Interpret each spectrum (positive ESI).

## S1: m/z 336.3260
55.0549; 385 (C4H7+)
57.0706; 386 (C4H9+)
67.0548; 481 (C5H7+)
69.0705; 920 (C5H9+)
71.0861; 187 (C5H11+)
81.0704; 997 (C6H9+)
83.0860; 855 (C6H11+)
93.0704; 199 (C7H9+)
95.0859; 999 (C7H11+)
97.0655; 146 (C6H9O+)
97.1016; 638 (C7H13+)
100.0760; 182 (C5H10NO+)
107.0858; 188 (C8H11+)
109.1015; 707 (C8H13+)
111.1172; 250 (C8H15+)
114.0917; 178 (C6H12NO+)
119.0856; 146 (C9H11+)
121.1014; 264 (C9H13+)
123.1169; 392 (C9H15+)
128.1071; 164 (C7H14NO+)
133.1013; 169 (C10H13+)
135.1168; 242 (C10H15+)
137.1328; 165 (C10H17+)
147.1166; 147 (C11H15+)
149.1324; 172 (C11H17+)
301.2885; 250
319.2992; 646
336.3262; 239 (C22H42NO+ (precursor))
-> A weak lead: FA 22:2 amide, C22H41NO, [M+H]+. Eluted at 11.3 min.

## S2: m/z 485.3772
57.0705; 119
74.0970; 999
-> Candidate ion formulas, none certain: C27H53N2O3S+, score 0.73. Top candidate: [M+H]+ of C27H52N2O3S. Assuming C27H53N2O3S+: main product ions: 74.0970 C4H12N+, 57.0705 C4H9+. Eluted at 11.0 min.

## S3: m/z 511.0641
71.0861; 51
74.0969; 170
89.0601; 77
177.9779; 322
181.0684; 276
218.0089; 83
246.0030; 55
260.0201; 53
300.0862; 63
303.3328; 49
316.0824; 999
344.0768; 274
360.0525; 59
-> By mass alone: 89.0601 C4H9O2+, 74.0969 C4H12N+, 71.0861 C5H11+. Eluted at 11.1 min.

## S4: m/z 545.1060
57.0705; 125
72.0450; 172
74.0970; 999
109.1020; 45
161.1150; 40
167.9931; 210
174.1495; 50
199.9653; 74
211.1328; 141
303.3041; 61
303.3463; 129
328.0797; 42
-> By mass alone: 174.1495 C9H20NO2+, 74.0970 C4H12N+, 72.0450 C3H6NO+, 57.0705 C4H9+. Eluted at 11.0 min.

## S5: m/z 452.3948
57.0705; 325 (C4H9+)
71.0862; 215 (C5H11+)
73.0653; 42 (C4H9O+)
74.0970; 999
75.1003; 104
85.1018; 142 (C6H13+)
89.0602; 678
133.0862; 280
166.9844; 44
177.1115; 76
239.1487; 67
285.0148; 48
285.1026; 147
286.0249; 77
287.9604; 55
302.0516; 54
303.3210; 60
317.0738; 707
-> The ion is C24H54NO6+. This scan alone may not settle the call. Eluted at 11.0 min.

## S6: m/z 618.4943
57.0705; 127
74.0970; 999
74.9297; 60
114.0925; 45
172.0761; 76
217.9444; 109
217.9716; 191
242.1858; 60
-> Candidate ion formulas, none certain: C34H68NO8+, score 0.51. Assuming C34H68NO8+: assigned ions: 172.0761 C11H10NO+, 114.0925 C6H12NO+, 74.0970 C4H12N+, 57.0705 C4H9+. Eluted at 11.2 min.

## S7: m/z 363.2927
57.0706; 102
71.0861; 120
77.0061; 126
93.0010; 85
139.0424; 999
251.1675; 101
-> By mass alone: 71.0861 C5H11+, 57.0706 C4H9+. Candidate ion formulas, none certain: C20H43O3S+, score 0.27. Eluted at 10.9 min.

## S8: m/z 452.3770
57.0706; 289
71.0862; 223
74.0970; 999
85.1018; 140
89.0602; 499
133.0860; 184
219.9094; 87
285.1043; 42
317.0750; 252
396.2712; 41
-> By mass alone: 133.0860 C6H13O3+, 89.0602 C4H9O2+, 85.1018 C6H13+, 74.0970 C4H12N+, 71.0862 C5H11+. Eluted at 10.9 min.

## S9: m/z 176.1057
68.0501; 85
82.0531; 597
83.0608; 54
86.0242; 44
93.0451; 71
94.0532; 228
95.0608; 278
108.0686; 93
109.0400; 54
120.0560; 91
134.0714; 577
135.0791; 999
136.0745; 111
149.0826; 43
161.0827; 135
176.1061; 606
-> By mass alone: 161.0827 C8H9N4+, 134.0714 C7H8N3+, 120.0560 C6H6N3+, 68.0501 C4H6N+. Eluted at 11.0 min.

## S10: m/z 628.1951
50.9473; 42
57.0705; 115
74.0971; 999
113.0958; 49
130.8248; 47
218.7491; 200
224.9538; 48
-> By mass alone: 74.0971 C4H12N+, 57.0705 C4H9+. Eluted at 11.2 min.

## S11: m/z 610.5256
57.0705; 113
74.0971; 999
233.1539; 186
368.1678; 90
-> By mass alone: 74.0971 C4H12N+, 57.0705 C4H9+. Eluted at 11.1 min.

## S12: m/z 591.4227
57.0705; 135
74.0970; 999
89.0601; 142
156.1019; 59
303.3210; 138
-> By mass alone: 156.1019 C8H14NO2+, 89.0601 C4H9O2+, 74.0970 C4H12N+, 57.0705 C4H9+. Candidate ion formulas, none certain: C30H59N2O9+, score 0.08. Eluted at 11.0 min.

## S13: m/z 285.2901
57.0706; 999 (C4H9+)
100.0761; 110 (C5H10NO+)
156.1384; 343 (C9H18NO+)
-> [M+H]+ of C17H36N2O, probably 1,1,3,3-Tetrabutylurea, CCCCN(CCCC)C(=O)N(CCCC)CCCC. Eluted at 10.9 min.
Candidates for C17H36N2O [M+H]+, with the chance of each: 1,1,3,3-Tetrabutylurea, CCCCN(CCCC)C(=O)N(CCCC)CCCC 0.71; other 0.29

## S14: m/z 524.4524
57.0706; 275 (C4H9+)
71.0859; 159 (C5H11+)
74.0971; 999
85.1018; 107 (C6H13+)
89.0517; 53
89.0601; 322
115.9412; 50
133.0858; 67
285.8841; 58
303.3247; 186
313.8714; 53
359.6664; 52
-> The ion is C28H62NO7+. Class: Organooxygen compounds. This scan alone may not settle the call. Eluted at 11.3 min.

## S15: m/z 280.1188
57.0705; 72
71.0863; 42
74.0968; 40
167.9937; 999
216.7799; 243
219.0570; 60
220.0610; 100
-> By mass alone: 57.0705 C4H9+. Candidate ion formulas, none certain: C14H18NO5+, score 0.35. Eluted at 11.2 min.

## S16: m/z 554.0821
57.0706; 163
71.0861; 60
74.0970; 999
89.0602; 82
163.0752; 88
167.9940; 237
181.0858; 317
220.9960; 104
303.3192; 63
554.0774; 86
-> By mass alone: 89.0602 C4H9O2+, 74.0970 C4H12N+, 71.0861 C5H11+. Eluted at 11.0 min.

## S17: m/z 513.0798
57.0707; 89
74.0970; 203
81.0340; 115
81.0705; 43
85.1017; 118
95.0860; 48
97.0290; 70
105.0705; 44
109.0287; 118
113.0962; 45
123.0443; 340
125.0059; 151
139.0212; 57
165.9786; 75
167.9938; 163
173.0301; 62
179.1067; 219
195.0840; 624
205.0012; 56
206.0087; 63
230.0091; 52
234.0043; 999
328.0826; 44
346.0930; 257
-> By mass alone: 123.0443 C7H7O2+, 109.0287 C6H5O2+, 97.0290 C5H5O2+, 85.1017 C6H13+, 81.0340 C5H5O+, 74.0970 C4H12N+. Eluted at 11.0 min.

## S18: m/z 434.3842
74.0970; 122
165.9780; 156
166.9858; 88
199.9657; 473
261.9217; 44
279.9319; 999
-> Tentative composition C24H52NO5+. This ion alone may not settle the call. Much of the strong signal is not assigned to this ion. Eluted at 10.9 min.

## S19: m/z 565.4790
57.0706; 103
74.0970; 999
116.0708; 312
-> By mass alone: 116.0708 C5H10NO2+, 74.0970 C4H12N+. Candidate ion formulas, none certain: C30H65N2O7+, score 0.23. Eluted at 10.9 min.

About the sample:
Instrument: Q Exactive HF
Preparation in this study: Culture supernatant extracted by solid phase extraction (PPL); untargeted LC-MS/MS on Q Exactive HF.
Extract: solid phase extraction (PPL)
Material: culture supernatant
Project: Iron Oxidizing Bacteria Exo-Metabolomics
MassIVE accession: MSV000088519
